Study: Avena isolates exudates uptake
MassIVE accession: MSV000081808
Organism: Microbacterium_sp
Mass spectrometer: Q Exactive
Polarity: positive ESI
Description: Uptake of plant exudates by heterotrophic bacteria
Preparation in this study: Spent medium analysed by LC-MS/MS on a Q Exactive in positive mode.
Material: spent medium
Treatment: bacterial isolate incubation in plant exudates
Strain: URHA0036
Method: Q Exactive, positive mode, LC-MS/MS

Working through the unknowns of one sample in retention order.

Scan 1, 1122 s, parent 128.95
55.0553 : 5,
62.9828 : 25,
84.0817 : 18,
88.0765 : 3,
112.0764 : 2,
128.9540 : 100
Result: Not annotated.

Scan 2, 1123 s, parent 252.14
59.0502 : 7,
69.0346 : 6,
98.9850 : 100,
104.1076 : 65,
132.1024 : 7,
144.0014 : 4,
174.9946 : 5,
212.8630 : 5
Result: Low-mass fragments fit 132.1024 C6H14NO2+, 104.1076 C5H14NO+. Commonly read as 104.1076 (choline), though other structures fit.

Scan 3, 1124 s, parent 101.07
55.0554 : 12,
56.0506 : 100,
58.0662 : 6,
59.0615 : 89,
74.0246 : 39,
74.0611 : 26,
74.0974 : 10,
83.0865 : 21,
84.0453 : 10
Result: Low-mass fragments fit 84.0453 C4H6NO+, 74.0611 C3H8NO+.
